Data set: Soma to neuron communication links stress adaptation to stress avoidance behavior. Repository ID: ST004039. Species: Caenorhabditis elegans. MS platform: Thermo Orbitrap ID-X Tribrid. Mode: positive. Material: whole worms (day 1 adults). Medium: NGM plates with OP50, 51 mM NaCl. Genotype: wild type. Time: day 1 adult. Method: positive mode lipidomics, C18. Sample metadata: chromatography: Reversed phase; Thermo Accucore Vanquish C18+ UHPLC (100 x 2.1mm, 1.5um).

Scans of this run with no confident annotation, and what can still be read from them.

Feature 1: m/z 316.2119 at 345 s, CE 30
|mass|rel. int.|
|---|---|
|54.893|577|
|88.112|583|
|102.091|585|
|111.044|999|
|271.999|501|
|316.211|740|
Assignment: Tentative composition C16H30NO5+. Estimated probability 0.85. The spectrum may be mixed.
Peaks:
  316.211 = C16H30NO5+ (precursor)
  111.044 = C6H7O2+
  102.091 = C5H12NO+
  88.112 = C5H14N+

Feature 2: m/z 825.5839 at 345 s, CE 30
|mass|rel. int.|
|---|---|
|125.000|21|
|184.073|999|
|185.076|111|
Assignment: Likely the lipid PC 38:5;O (C46H82NO9P, [M+H]+). The selected precursor is its M+1 isotope peak. Estimated probability 0.77. The spectrum may be mixed.

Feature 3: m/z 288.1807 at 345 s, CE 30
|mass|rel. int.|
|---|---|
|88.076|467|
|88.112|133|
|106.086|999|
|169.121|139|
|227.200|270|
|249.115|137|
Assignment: The ion is C14H26NO5+. This scan alone may not settle the call. Estimated probability 0.91. The spectrum may be mixed.
Peaks:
  169.121 = C10H17O2+
  106.086 = C4H12NO2+
  88.112 = C5H14N+
  88.076 = C4H10NO+

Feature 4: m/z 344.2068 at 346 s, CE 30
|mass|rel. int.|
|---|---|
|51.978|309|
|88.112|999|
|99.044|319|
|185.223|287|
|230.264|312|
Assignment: Tentative composition C17H30NO6+. This scan alone may not settle the call. Estimated probability 0.84. The spectrum may be mixed.
Peaks:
  99.044 = C5H7O2+
  88.112 = C5H14N+

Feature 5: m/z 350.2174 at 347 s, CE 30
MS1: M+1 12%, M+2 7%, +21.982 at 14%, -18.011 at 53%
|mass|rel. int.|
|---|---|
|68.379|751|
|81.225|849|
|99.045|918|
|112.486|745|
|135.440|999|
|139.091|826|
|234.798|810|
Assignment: The ion is C16H32NO7+. This scan alone may not settle the call. Much of the strong signal is not assigned to this ion.

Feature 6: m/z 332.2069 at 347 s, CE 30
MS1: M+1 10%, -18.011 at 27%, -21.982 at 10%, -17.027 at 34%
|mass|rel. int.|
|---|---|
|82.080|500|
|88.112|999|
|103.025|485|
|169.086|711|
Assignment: Tentative composition C16H30NO6+. This scan alone may not settle the call. Estimated probability 0.88.
Peaks:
  169.086 = C9H13O3+
  88.112 = C5H14N+

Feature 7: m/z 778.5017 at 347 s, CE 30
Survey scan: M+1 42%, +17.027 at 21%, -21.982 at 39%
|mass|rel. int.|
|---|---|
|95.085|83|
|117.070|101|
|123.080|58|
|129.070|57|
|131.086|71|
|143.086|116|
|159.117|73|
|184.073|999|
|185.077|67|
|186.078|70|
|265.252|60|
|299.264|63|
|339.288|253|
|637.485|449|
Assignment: Tentative composition C43H73NO9P+. Class: Glycerophospholipids. Estimated probability 0.80.
Peaks:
  339.288 = C21H39O3+
  265.252 = C18H33O+
  184.073 = C5H15NO4P+
  159.117 = C12H15+
  143.086 = C11H11+
  131.086 = C10H11+
  129.070 = C10H9+
  123.080 = C8H11O+
  117.070 = C9H9+
  95.085 = C7H11+

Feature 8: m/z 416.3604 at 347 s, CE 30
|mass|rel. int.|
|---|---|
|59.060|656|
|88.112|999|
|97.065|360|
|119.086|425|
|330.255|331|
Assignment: Tentative composition C28H47O2+. The selected precursor is its M+1 isotope peak. The spectrum may be mixed.
